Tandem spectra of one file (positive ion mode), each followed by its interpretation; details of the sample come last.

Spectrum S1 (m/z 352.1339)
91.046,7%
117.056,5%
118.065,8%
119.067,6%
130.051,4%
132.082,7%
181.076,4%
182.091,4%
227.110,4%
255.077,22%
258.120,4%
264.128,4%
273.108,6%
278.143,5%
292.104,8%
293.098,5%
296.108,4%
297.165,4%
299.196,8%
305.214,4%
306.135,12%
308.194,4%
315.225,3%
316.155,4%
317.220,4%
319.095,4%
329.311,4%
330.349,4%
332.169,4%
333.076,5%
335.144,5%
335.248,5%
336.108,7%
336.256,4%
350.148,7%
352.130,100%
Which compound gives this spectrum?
Fragments with one fitting formula: 132.082 C9H10N+, 130.051 C5H8NO3+, 118.065 C8H8N+. It comes off at 14.0 min.

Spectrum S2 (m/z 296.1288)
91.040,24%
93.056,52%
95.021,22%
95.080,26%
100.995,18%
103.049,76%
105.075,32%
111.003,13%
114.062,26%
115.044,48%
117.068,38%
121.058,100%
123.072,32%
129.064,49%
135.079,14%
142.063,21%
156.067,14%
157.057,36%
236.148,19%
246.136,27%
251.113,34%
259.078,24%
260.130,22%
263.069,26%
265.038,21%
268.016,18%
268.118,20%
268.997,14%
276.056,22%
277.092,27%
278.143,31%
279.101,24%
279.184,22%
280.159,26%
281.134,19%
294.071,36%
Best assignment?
Losses from the precursor: NH3 to 279.101. It comes off at 14.0 min.

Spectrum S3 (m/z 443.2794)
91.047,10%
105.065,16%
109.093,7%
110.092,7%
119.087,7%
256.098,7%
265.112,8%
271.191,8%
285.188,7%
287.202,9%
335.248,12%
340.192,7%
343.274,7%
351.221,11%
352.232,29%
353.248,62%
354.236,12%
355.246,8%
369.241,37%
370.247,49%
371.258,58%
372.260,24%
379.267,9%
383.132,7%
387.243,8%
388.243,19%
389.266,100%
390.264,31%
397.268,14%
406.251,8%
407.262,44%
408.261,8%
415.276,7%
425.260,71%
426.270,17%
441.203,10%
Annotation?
Fragments with one fitting formula: 105.065 C3H9N2O2+. It comes off at 14.0 min.

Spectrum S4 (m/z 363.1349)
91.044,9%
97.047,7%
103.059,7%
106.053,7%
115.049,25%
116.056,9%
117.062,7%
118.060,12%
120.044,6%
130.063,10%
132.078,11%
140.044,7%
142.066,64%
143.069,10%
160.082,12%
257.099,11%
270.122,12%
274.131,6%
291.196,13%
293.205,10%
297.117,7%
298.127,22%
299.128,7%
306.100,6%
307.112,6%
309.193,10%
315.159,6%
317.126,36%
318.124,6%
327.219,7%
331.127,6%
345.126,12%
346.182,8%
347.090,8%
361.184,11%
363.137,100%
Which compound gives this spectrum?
Fragments with one fitting formula: 142.066 C10H8N+. It comes off at 14.2 min.

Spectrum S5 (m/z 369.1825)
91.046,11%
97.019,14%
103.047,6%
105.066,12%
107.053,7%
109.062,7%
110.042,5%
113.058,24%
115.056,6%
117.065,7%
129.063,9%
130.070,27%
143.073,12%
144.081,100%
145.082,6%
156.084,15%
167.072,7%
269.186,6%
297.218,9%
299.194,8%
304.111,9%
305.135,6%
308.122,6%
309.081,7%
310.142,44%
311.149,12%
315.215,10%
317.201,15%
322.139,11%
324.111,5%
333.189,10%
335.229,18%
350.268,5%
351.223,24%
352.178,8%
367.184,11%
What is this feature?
C21H25N2O4+; most likely C21H24N2O4 as [M+H]+. No structure assigned. It comes off at 14.4 min.

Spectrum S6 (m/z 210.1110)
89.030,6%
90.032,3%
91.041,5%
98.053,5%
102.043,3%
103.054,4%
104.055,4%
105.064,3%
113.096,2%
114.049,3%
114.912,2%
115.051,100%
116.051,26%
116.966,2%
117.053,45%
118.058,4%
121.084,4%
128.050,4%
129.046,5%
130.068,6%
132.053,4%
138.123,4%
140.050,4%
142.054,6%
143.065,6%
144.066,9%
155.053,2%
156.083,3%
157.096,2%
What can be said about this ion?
Best ion formula, uncertain: C9H17NNaO3+. Estimated probability 0.52. It comes off at 14.5 min.
Annotated peaks: 103.054 C8H7+; 144.066 C6H10NO3+ loss of C3H7Na

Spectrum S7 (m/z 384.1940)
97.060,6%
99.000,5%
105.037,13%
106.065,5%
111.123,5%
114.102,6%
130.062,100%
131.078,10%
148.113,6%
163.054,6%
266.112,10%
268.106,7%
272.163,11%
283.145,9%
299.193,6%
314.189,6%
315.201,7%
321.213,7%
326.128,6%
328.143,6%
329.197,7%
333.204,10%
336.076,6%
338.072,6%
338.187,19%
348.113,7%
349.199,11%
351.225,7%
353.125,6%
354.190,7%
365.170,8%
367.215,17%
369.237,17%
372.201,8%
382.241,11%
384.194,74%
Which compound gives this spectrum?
Losses from the precursor: CH2O2 to 338.187. Fragments with one fitting formula: 148.113 C10H14N+, 114.102 C5H12N3+, 106.065 C7H8N+. It comes off at 14.5 min.

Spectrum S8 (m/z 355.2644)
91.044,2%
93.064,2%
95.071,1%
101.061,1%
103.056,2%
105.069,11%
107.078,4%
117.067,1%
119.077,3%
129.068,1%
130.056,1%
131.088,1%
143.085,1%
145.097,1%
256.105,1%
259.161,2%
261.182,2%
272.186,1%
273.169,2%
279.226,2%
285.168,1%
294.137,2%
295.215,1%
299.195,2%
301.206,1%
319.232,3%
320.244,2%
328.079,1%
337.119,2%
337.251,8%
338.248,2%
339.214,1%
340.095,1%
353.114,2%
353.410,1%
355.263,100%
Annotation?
Best ion formula, uncertain: C24H35O2+. It comes off at 14.6 min.

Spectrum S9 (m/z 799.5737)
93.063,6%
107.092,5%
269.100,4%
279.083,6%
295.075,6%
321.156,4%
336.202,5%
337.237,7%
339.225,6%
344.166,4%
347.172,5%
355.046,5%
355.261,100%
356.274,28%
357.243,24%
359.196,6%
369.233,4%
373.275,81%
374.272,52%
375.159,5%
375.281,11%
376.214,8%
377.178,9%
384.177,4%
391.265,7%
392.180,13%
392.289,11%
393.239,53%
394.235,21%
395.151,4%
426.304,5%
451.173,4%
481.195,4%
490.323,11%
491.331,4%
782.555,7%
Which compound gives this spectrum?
Best ion formula, uncertain: C48H79O9+. This ion alone may not settle the call. It comes off at 14.6 min.

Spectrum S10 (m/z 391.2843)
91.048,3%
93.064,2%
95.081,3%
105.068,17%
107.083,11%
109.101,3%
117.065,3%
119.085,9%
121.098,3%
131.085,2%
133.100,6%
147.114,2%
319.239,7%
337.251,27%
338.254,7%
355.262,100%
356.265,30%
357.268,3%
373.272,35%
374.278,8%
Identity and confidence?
Losses from the precursor: H2O to 373.272, 2 H2O to 355.262, 3 H2O to 337.251. It comes off at 14.6 min.

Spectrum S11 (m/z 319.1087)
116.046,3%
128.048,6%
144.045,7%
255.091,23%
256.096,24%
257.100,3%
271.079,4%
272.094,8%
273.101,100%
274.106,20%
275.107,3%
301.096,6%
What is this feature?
C19H15N2O3+; most likely C19H14N2O3 as [M+H]+. No structure assigned. Estimated probability 0.82. It comes off at 14.6 min.
Annotated peaks: 144.045 C9H6NO+; 255.091 C18H11N2+ loss of CH2O2 + H2O; 273.101 C18H13N2O+ loss of CH2O2; 301.096 C19H13N2O2+ loss of H2O

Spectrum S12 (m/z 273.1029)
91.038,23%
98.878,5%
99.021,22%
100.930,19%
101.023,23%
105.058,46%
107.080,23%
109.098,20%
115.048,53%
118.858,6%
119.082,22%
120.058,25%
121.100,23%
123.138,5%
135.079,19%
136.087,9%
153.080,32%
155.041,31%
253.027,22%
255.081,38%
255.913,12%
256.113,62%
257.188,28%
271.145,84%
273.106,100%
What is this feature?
Fragments with one fitting formula: 91.038 C3H7O3+. It comes off at 14.6 min.

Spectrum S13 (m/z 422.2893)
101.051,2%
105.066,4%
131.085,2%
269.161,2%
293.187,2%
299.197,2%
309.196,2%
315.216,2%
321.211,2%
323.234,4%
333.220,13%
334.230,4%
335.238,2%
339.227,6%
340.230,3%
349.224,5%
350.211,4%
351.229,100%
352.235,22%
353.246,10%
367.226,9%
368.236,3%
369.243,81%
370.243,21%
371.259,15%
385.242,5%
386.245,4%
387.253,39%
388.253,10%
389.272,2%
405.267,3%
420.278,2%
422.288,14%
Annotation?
C24H40NO5+; most likely C24H36O5 as [M+NH4]+. No structure assigned. It comes off at 14.7 min.

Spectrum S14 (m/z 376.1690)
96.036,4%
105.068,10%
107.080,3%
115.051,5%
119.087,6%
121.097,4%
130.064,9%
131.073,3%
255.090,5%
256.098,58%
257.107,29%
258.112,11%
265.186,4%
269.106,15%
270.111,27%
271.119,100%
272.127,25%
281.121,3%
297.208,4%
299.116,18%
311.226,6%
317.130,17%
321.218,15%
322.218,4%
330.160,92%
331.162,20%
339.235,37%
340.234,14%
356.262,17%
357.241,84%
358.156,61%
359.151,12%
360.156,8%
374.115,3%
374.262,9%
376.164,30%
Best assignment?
Best ion formula, uncertain: C19H23FN3O4+. Estimated probability 0.60. It comes off at 14.7 min.
Annotated peaks: 115.051 C4H7N2O2+; 119.087 C6H12FO+; 121.097 C4H13N2O2+; 271.119 C16H17NO3+•; 272.127 C16H18NO3+; 299.116 C17H17NO4+•; 317.130 C17H18FN2O3+ loss of C2H5NO; 330.160 C18H21FN3O2+ loss of CH2O2; 358.156 C19H21FN3O3+ loss of H2O; 376.164 C19H23FN3O4+ (precursor)
Ranked candidates for C19H22FN3O4 [M+H]+: CCn1cc(C(=O)O)c(=O)c2cc(F)c(N3CCN(CC(C)=O)CC3)cc21 13%; something else 87%

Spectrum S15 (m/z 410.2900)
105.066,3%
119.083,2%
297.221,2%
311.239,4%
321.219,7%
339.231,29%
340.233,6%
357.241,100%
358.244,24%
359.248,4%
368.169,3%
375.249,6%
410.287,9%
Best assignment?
C23H40NO5+; most likely C23H36O5 as [M+NH4]+. No structure assigned. Likely class: Steroids and steroid derivatives. Estimated probability 0.71. It comes off at 14.8 min.
Annotated peaks: 339.231 C23H31O2+ loss of H9NO3; 357.241 C23H33O3+ loss of 2 H2O + NH3; 410.287 C23H40NO5+ (precursor)
Ranked candidates for C23H36O5 [M+NH4]+: CC(CC(=O)O)C1CCC2C3C(O)CC4CC(=O)CCC4(C)C3CC(O)C12C 33%; CC12CCC(=O)CC1CC(O)C1C2CC(O)C2(C)C(CCCC(=O)O)CCC12 7%; something else 60%

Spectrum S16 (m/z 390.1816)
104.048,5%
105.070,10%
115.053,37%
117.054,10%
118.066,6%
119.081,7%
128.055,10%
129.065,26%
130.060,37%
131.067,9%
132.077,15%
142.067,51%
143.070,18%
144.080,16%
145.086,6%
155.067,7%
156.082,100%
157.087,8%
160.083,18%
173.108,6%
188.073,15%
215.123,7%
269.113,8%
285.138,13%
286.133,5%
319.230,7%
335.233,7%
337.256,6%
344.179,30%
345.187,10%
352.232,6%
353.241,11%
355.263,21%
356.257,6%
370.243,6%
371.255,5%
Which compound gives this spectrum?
Fragments with one fitting formula: 156.082 C11H10N+, 119.081 C4H11N2O2+, 118.066 C8H8N+, 117.054 C5H9O3+, 105.070 C8H9+. It comes off at 14.8 min.

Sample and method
Organisms in the study include: Salinispora, Pseudomonas stutzeri, Pseudomonas plecoglossicida, Bacillus velezensis
Mass spectrometer: micrOTOF-Q II
Preparation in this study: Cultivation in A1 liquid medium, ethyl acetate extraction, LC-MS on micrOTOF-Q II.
Study design: Marine bacterial isolates were grown in A1 liquid medium and extracted with ethyl acetate for molecular networking. The runs cover different isolates plus a medium control.
Material: culture extract
Extract: ethyl acetate
Medium: A1 liquid medium
Project: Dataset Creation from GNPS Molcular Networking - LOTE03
